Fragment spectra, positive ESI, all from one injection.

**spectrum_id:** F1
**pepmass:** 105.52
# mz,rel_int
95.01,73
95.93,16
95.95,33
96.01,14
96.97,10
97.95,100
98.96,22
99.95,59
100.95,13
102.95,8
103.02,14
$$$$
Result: Reads as inorganic or metal-containing ion. RT 1121 s.

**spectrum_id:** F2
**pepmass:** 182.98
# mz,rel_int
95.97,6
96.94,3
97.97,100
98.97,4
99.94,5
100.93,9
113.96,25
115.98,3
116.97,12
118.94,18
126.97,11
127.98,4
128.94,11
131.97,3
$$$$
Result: Reads as inorganic or metal-containing ion. RT 1122 s.

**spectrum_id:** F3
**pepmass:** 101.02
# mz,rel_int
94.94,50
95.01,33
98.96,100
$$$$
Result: Ion formula probably C3H5N2S+. RT 1124 s.

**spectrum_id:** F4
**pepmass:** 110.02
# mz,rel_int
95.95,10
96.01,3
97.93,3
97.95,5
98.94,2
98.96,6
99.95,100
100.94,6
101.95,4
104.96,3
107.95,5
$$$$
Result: Reads as inorganic or metal-containing ion. RT 1125 s.

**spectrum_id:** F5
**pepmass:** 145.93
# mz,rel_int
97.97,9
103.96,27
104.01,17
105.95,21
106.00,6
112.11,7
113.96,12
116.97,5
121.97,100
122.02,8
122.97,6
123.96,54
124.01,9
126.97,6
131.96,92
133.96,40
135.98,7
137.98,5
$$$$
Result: Reads as inorganic or metal-containing ion. RT 1128 s.

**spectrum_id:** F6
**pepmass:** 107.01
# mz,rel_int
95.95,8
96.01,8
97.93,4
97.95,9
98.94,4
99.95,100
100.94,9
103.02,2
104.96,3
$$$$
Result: Reads as inorganic or metal-containing ion. RT 1137 s.

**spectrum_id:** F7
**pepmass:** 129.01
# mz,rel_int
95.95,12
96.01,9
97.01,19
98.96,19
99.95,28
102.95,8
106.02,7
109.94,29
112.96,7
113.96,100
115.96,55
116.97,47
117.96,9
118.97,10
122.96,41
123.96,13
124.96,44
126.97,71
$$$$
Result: Reads as inorganic or metal-containing ion. RT 1141 s.

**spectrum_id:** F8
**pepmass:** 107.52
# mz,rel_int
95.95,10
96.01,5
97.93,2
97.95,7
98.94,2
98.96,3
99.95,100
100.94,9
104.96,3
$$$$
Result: Reads as inorganic or metal-containing ion. RT 1164 s.

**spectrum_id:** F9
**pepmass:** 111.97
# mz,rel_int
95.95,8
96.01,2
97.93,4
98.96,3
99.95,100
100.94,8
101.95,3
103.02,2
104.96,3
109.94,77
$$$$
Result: Reads as inorganic or metal-containing ion. RT 1170 s.

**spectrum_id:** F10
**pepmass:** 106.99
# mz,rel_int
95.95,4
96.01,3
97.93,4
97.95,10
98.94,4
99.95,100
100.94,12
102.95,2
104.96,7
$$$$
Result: Reads as inorganic or metal-containing ion. RT 1177 s.

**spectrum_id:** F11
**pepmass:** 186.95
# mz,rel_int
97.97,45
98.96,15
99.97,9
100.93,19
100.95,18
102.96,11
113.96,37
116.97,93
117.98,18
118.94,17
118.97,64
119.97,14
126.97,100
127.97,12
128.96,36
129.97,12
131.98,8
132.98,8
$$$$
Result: Reads as inorganic or metal-containing ion. RT 1194 s.

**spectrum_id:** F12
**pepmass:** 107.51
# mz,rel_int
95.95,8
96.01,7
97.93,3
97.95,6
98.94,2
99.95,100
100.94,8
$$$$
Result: Reads as inorganic or metal-containing ion. RT 1195 s.

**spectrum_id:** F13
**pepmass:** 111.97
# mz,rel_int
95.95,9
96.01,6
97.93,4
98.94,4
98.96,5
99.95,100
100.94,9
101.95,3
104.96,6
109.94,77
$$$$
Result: Reads as inorganic or metal-containing ion. RT 1200 s.

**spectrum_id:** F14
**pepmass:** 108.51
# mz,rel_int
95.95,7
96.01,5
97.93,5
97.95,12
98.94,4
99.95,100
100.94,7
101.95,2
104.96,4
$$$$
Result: Reads as inorganic or metal-containing ion. RT 1205 s.

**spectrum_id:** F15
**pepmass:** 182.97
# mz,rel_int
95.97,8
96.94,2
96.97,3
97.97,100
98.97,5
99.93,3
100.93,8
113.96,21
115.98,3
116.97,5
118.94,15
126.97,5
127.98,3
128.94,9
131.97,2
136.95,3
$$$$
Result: Reads as inorganic or metal-containing ion. RT 1208 s.

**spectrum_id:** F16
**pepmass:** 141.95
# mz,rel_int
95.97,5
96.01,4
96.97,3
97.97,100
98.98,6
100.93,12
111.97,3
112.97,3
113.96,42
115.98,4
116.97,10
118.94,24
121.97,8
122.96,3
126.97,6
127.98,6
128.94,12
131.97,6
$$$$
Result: Reads as inorganic or metal-containing ion. RT 1217 s.

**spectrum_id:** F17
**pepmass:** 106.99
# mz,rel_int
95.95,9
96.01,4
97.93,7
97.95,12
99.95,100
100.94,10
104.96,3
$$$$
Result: Reads as inorganic or metal-containing ion. RT 1217 s.

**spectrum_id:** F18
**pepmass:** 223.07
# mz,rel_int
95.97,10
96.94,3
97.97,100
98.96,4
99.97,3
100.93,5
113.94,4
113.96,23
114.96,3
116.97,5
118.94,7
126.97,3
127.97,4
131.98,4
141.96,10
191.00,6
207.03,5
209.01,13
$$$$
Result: Reads as iron adduct ion (FeC10H17NO+). RT 1219 s.

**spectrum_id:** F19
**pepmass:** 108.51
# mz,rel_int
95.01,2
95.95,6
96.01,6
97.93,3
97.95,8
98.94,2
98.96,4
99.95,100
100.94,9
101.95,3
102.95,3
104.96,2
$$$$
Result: Reads as inorganic or metal-containing ion. RT 1226 s.

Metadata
Acquired on: compact
Preparation in this study: Cultures grown on Cheese Curd Agar, extracted with acetonitrile, analysed by LC-MS/MS on a Bruker compact instrument.
Medium: Cheese Curd Agar
Run type: medium control
Extract: acetonitrile
Method: LC-MS/MS, Bruker compact
Data set: 20200304 WT laeA P.solitum extracts
MassIVE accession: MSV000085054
